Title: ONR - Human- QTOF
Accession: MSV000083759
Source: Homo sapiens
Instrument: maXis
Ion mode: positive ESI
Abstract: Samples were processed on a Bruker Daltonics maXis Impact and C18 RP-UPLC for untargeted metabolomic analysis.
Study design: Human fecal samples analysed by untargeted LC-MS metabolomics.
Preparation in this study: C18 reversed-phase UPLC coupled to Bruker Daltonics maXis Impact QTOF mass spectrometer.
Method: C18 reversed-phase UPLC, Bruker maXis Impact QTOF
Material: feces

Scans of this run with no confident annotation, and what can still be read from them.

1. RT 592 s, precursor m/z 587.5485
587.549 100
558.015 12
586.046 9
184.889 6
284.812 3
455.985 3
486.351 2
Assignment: The ion is C36H72N2NaO2+. This ion alone may not settle the call.

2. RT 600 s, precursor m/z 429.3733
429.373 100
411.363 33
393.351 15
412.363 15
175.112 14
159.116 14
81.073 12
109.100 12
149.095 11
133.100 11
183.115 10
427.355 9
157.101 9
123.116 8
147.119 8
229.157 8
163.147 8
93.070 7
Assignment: Likely formula C29H48O2 ([M+H]+, ion C29H49O2+). Estimated probability 0.84.
Chance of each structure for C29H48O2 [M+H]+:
CCC(CCC(C)C1CCC2C3C(=O)C=C4CC(O)CCC4(C)C3CCC12C)C(C)C: 0.25
CCC(CCC(C)C1CCC2C3C(C=O)=C4CC(O)CCC4(C)C3CCC12C)C(C)C: 0.14
Stigmastane-3,6-dione, CCC(CCC(C)C1CCC2C3CC(=O)C4CC(=O)CCC4(C)C3CCC12C)C(C)C: 0.09
Halosterol B, CCC(CC(O)C(C)C1CCC2C3C=CC4=CC(O)CCC4(C)C3CCC12C)C(C)C: 0.03
something else: 0.49
Peak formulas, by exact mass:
93.070 C7H9+
123.116 C9H15+
149.095 C10H13O+
157.101 C12H13+
159.116 C12H15+
163.147 C12H19+
175.112 C12H15O+
229.157 C16H21O+
393.351 C29H45+ (2 H2O lost)
411.363 C29H47O+ (H2O lost)
429.373 precursor

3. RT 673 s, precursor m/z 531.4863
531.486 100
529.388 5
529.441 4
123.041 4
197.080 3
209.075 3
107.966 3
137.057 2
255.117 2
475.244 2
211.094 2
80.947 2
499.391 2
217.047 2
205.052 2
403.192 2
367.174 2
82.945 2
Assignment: The ion is C32H64N2NaO2+. This ion alone may not settle the call.

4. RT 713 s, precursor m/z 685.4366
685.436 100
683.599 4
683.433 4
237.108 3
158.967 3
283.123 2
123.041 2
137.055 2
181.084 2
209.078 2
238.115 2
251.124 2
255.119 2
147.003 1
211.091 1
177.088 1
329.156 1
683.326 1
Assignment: The ion is C42H63NaO4P+. This ion alone may not settle the call.

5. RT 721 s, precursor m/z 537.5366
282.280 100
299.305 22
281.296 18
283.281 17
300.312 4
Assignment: [M+H]+ of C34H68N2O2; a weak lead is N-[2-(hexadecanoylamino)ethyl]hexadecanamide, CCCCCCCCCCCCCCCC(=O)NCCNC(=O)CCCCCCCCCCCCCCC or something close to it. Estimated probability 0.68.
Chance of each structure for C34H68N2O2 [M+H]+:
N-[2-(hexadecanoylamino)ethyl]hexadecanamide, CCCCCCCCCCCCCCCC(=O)NCCNC(=O)CCCCCCCCCCCCCCC: 0.68
something else: 0.32
Peak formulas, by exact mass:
281.296 C18H37N2+
282.280 C18H36NO+
299.305 C18H39N2O+

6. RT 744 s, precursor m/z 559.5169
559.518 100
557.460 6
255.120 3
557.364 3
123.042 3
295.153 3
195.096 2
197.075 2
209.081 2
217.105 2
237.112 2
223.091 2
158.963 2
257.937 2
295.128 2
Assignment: Tentative composition C34H68N2NaO2+. This ion alone may not settle the call.

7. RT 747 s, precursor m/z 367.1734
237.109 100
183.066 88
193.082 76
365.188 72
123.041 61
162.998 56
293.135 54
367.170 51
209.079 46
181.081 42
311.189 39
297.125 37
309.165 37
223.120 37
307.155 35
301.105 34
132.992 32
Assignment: Tentative composition C17H28NaO7+. The call may need more than this one scan.

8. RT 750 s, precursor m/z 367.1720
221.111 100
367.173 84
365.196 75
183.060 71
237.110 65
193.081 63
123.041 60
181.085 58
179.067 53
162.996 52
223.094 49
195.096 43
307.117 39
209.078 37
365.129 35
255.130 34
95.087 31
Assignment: Tentative composition C17H28NaO7+. The call may need more than this one scan.
